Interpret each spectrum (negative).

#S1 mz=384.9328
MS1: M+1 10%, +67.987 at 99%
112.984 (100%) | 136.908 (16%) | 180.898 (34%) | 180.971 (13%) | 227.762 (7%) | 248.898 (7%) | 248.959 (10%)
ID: Reads as inorganic or metal-containing ion. Eluted at 937 s. Collision energy 25.

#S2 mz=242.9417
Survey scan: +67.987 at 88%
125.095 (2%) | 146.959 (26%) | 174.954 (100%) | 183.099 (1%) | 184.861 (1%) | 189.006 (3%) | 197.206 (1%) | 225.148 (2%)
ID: Reads as inorganic or metal-containing ion. Eluted at 938 s. Collision energy 25.

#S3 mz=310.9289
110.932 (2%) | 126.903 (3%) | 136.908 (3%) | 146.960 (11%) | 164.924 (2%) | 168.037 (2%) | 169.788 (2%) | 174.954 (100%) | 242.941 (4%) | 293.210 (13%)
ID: Reads as inorganic or metal-containing ion. The spectrum may be mixed. Eluted at 940 s. Collision energy 25.

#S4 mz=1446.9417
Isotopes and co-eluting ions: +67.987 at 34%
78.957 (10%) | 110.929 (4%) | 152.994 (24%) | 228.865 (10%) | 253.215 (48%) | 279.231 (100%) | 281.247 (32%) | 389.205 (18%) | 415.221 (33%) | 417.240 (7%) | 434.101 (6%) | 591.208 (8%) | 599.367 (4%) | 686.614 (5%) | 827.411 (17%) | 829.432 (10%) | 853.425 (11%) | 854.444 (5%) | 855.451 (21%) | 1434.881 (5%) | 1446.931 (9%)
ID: Tentatively the lipid CL 72:9 (C81H140O17P2, [M-H]-). The selected precursor is its M+1 isotope peak. Eluted at 941 s. Collision energy 25.

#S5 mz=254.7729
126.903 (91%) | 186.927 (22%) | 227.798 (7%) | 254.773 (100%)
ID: Reads as inorganic or metal-containing ion. A better scan would help confirm this. The spectrum may be mixed. Eluted at 944 s. Collision energy 25.

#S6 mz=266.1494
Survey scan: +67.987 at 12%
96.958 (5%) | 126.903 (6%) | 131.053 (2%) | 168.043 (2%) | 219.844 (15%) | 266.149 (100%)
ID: Reads as inorganic or metal-containing ion. Eluted at 945 s. Collision energy 25.

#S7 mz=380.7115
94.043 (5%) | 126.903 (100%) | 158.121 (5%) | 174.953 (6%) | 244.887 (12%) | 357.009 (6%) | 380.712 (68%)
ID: Reads as inorganic or metal-containing ion. Eluted at 955 s. Collision energy 25.

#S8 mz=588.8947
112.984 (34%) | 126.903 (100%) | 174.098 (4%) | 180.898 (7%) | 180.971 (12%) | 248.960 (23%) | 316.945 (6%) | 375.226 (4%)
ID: Reads as inorganic or metal-containing ion. The spectrum may be mixed. Eluted at 976 s. Collision energy 25.

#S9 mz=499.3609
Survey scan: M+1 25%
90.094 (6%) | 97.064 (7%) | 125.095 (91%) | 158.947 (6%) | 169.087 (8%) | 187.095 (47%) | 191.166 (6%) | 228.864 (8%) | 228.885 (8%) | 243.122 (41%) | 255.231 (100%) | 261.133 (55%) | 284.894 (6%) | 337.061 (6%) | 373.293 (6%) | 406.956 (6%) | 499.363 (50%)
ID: Candidate ion formulas, none certain: C22H52N4O6P- (77% of fragment height). Under C22H52N4O6P-: assigned ions: 255.231 C16H31O2-, 169.087 C9H13O3-, 158.947 C4O5P-. Eluted at 981 s. Collision energy 25.

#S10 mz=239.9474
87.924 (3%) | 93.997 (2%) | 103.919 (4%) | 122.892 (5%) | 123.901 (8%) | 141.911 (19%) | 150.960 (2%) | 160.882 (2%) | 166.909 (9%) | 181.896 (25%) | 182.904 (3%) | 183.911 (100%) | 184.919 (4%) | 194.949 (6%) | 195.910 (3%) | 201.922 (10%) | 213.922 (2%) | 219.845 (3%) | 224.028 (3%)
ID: Reads as inorganic or metal-containing ion. The spectrum may be mixed. Eluted at 990 s. Collision energy 25.

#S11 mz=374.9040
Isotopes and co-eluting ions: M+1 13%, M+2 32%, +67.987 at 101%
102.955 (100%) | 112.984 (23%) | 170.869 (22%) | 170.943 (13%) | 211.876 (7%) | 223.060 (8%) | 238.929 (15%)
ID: Likely salt cluster ion: C5H5O10ClNa5-. Eluted at 998 s. Collision energy 25.

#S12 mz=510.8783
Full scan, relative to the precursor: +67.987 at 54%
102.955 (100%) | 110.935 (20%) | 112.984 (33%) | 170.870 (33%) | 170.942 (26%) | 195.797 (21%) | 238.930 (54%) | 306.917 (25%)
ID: Reads as inorganic or metal-containing ion. Eluted at 999 s. Collision energy 25.

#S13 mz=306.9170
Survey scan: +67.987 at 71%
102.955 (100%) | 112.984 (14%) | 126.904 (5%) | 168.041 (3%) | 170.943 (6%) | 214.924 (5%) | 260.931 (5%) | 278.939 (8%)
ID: Reads as inorganic or metal-containing ion. Eluted at 1002 s. Collision energy 25.

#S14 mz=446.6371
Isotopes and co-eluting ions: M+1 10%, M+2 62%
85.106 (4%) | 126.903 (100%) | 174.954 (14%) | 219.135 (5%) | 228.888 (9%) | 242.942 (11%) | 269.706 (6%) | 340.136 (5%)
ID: Reads as inorganic or metal-containing ion. A better scan would help confirm this. Eluted at 1004 s. Collision energy 25.

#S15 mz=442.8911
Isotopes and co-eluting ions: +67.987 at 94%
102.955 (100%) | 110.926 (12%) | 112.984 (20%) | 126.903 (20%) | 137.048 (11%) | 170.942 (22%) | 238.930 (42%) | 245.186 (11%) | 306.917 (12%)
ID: Reads as inorganic or metal-containing ion. Eluted at 1014 s. Collision energy 25.

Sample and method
Source: Mus musculus
Instrument: Thermo Q Exactive Plus Orbitrap
Study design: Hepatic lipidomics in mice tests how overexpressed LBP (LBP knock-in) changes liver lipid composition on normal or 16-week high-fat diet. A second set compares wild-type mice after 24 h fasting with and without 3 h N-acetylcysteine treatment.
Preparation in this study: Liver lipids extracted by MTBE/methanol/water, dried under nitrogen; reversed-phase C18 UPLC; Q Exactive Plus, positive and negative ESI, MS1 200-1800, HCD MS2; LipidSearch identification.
Sample metadata: time: 16 weeks; treatment: normal diet; method: negative mode, reversed phase C18; material: liver; genotype: LBP overexpression knock-in (LBP KI/KI)
Data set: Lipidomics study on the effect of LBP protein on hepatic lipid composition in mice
